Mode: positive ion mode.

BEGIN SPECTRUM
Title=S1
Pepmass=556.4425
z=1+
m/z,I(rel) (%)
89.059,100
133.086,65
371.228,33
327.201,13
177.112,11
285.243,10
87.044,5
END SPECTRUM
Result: Likely Octaethylene glycol monododecyl ether, CCCCCCCCCCCCOCCOCCOCCOCCOCCOCCOCCOCCO or a close isomer (C28H58O9, [M+NH4]+). Likely class: Organooxygen compounds. (p = 0.71). RT 571 s.
Chance of each structure for C28H58O9 [M+NH4]+: Octaethylene glycol monododecyl ether, CCCCCCCCCCCCOCCOCCOCCOCCOCCOCCOCCOCCO, p=71%; something else, p=29%
Assigned peaks: 371.228 C16H35O9+ loss of C12H27N; 327.201 C14H31O8+; 285.243 C17H33O3+; 177.112 C8H17O4+; 133.086 C6H13O3+; 89.059 C4H9O2+; 87.044 C4H7O2+

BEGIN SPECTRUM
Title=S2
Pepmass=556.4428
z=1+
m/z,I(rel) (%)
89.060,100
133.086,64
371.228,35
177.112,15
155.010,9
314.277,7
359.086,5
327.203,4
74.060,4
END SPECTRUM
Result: Likely Octaethylene glycol monododecyl ether, CCCCCCCCCCCCOCCOCCOCCOCCOCCOCCOCCOCCO or a close isomer (C28H58O9, [M+NH4]+). Likely class: Organooxygen compounds. (p = 0.74). RT 558 s.
Chance of each structure for C28H58O9 [M+NH4]+: Octaethylene glycol monododecyl ether, CCCCCCCCCCCCOCCOCCOCCOCCOCCOCCOCCOCCO, p=74%; something else, p=26%
Assigned peaks: 371.228 C16H35O9+ loss of C12H27N; 177.112 C8H17O4+; 133.086 C6H13O3+; 89.060 C4H9O2+

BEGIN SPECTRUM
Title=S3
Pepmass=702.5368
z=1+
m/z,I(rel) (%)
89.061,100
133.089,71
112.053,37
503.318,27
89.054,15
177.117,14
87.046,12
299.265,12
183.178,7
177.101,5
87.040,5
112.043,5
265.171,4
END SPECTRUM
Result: Ion formula probably C35H76NO12+. Some main peaks are unassigned, so the spectrum may be mixed. RT 570 s.

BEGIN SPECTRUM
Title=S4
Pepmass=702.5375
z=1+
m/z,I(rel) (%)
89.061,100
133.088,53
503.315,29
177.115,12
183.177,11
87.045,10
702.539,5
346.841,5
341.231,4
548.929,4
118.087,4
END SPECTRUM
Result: Ion formula probably C35H76NO12+. RT 556 s.

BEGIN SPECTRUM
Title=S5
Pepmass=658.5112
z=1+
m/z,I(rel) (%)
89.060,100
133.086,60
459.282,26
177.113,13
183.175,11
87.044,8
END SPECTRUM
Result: Ion C33H72NO11+, likely [M+NH4]+ of C33H68O11; structure open. Likely class: Organooxygen compounds. (p = 0.78). RT 556 s.
Chance of each structure for C33H68O11 [M+NH4]+: C13-Alcohol-10-ethoxylate, CCCCCCCCCCCCCOCCOCCOCCOCCOCCOCCOCCOCCOCCOCCO, p=23%; CCCCCCCCCCCC(C)OCCOCCOCCOCCOCCOCCOCCOCCOCCOCCO, p=20%; CC(C)CCCCCCCCCCOCCOCCOCCOCCOCCOCCOCCOCCOCCOCCO, p=5%; something else, p=52%
Assigned peaks: 183.175 C12H23O+; 177.113 C8H17O4+; 133.086 C6H13O3+; 89.060 C4H9O2+; 87.044 C4H7O2+

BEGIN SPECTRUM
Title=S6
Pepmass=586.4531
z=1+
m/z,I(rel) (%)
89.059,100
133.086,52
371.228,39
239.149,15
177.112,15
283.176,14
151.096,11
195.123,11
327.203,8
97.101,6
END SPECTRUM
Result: Ion C29H64NO10+, likely [M+NH4]+ of C29H60O10; structure open. (p = 0.84). RT 570 s.
Assigned peaks: 371.228 C16H35O9+; 283.176 C12H27O7+; 239.149 C10H23O6+; 195.123 C8H19O5+; 177.112 C8H17O4+; 151.096 C6H15O4+; 133.086 C6H13O3+; 97.101 C7H13+; 89.059 C4H9O2+

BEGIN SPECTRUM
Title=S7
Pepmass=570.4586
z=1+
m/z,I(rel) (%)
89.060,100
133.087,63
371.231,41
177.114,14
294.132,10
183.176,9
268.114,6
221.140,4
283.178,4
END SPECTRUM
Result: Ion formula probably C29H64NO9+. The call may need more than this one scan. (p = 0.75). RT 558 s.
Assigned peaks: 133.087 C6H13O3+; 89.060 C4H9O2+

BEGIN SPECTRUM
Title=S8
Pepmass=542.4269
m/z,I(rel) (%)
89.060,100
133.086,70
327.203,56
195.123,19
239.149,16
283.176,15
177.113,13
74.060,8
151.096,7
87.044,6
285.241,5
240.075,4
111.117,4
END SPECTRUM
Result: Ion C27H60NO9+, likely [M+NH4]+ of C27H56O9; structure open. (p = 0.83). RT 562 s.
Chance of each structure for C27H56O9 [M+NH4]+: CCCCCCCCCCCOCCOCCOCCOCCOCCOCCOCCOCCO, p=14%; something else, p=86%
Assigned peaks: 239.149 C10H23O6+; 195.123 C8H19O5+; 177.113 C8H17O4+; 151.096 C6H15O4+; 133.086 C6H13O3+; 111.117 C8H15+; 89.060 C4H9O2+; 87.044 C4H7O2+

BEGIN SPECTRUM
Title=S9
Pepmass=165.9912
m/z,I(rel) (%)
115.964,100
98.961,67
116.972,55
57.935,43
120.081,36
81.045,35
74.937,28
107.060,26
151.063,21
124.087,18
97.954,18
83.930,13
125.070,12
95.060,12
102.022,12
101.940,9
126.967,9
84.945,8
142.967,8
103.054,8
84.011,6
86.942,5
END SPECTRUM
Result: Reads as inorganic or metal-containing ion. (p = 0.80). RT 568 s.

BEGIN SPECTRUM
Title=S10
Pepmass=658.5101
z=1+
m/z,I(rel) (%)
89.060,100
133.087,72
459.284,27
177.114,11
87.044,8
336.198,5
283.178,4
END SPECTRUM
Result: Ion formula probably C33H72NO11+. The call may need more than this one scan. (p = 0.67). RT 560 s.
Chance of each structure for C33H68O11 [M+NH4]+: C13-Alcohol-10-ethoxylate, CCCCCCCCCCCCCOCCOCCOCCOCCOCCOCCOCCOCCOCCOCCO, p=14%; something else, p=86%
Assigned peaks: 133.087 C6H13O3+; 89.060 C4H9O2+; 87.044 C4H7O2+

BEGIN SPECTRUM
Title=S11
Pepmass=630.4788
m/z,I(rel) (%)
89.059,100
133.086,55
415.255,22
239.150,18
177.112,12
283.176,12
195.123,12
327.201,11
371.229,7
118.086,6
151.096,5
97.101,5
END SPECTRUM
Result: Ion C31H68NO11+, likely [M+NH4]+ of C31H64O11; structure open. (p = 0.82). RT 564 s.
Chance of each structure for C31H64O11 [M+NH4]+: CCCCCCCCCCCOCCOCCOCCOCCOCCOCCOCCOCCOCCOCCO, p=35%; CCCCCC(CCCCC)OCCOCCOCCOCCOCCOCCOCCOCCOCCOCCO, p=7%; something else, p=58%
Assigned peaks: 327.201 C14H31O8+; 283.176 C12H27O7+; 239.150 C10H23O6+; 195.123 C8H19O5+; 177.112 C8H17O4+; 151.096 C6H15O4+; 133.086 C6H13O3+; 97.101 C7H13+; 89.059 C4H9O2+

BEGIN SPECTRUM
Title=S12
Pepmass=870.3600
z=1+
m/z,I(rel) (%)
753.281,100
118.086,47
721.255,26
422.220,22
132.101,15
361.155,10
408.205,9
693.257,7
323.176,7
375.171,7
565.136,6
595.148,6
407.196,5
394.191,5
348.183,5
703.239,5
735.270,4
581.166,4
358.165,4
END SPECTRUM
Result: Low-mass fragments fit 132.101 C6H14NO2+, 118.086 C5H12NO2+. RT 572 s.

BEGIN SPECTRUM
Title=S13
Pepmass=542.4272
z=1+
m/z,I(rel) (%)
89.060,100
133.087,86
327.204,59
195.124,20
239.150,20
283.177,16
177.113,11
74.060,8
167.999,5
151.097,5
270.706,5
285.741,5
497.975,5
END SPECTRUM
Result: Ion C27H60NO9+, likely [M+NH4]+ of C27H56O9; structure open. (p = 0.83). RT 557 s.
Chance of each structure for C27H56O9 [M+NH4]+: CCCCCCCCCCCOCCOCCOCCOCCOCCOCCOCCOCCO, p=14%; something else, p=86%
Assigned peaks: 283.177 C15H25NO4+•; 133.087 C6H13O3+; 89.060 C4H9O2+

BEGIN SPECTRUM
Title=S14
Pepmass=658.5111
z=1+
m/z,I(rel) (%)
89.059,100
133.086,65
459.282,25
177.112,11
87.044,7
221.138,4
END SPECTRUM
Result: Ion C33H72NO11+, likely [M+NH4]+ of C33H68O11; structure open. Likely class: Organooxygen compounds. (p = 0.78). RT 567 s.
Chance of each structure for C33H68O11 [M+NH4]+: C13-Alcohol-10-ethoxylate, CCCCCCCCCCCCCOCCOCCOCCOCCOCCOCCOCCOCCOCCOCCO, p=23%; CCCCCCCCCCCC(C)OCCOCCOCCOCCOCCOCCOCCOCCOCCOCCO, p=20%; CC(C)CCCCCCCCCCOCCOCCOCCOCCOCCOCCOCCOCCOCCOCCO, p=5%; something else, p=52%
Assigned peaks: 221.138 C10H21O5+; 177.112 C8H17O4+; 133.086 C6H13O3+; 89.059 C4H9O2+; 87.044 C4H7O2+

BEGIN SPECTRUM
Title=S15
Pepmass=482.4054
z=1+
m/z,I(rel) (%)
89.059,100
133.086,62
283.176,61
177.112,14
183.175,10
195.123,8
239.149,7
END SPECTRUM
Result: Ion C25H56NO7+, likely [M+NH4]+ of C25H52O7; structure open. Likely class: Organooxygen compounds. (p = 0.88). RT 572 s.
Chance of each structure for C25H52O7 [M+NH4]+: CCCCCCCCCCCCCOCCOCCOCCOCCOCCOCCO, p=27%; CCCCCCCCCCCC(C)OCCOCCOCCOCCOCCOCCO (in silico), p=8%; something else, p=65%
Assigned peaks: 283.176 C12H27O7+ loss of C13H29N; 239.149 C10H23O6+; 195.123 C8H19O5+; 183.175 C12H23O+

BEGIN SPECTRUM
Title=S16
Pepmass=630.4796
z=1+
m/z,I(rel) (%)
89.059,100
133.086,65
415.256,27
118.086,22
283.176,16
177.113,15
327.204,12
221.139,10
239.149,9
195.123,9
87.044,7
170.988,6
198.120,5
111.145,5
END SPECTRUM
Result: Ion formula probably C31H68NO11+. (p = 0.82). RT 558 s.
Assigned peaks: 327.204 C17H29NO5+•; 283.176 C12H27O7+; 239.149 C10H23O6+; 221.139 C10H21O5+; 195.123 C8H19O5+; 177.113 C8H17O4+; 133.086 C6H13O3+; 89.059 C4H9O2+; 87.044 C4H7O2+

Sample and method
Source: Amycolatopsis japonicum
Acquired on: Orbitrap ID-X
Study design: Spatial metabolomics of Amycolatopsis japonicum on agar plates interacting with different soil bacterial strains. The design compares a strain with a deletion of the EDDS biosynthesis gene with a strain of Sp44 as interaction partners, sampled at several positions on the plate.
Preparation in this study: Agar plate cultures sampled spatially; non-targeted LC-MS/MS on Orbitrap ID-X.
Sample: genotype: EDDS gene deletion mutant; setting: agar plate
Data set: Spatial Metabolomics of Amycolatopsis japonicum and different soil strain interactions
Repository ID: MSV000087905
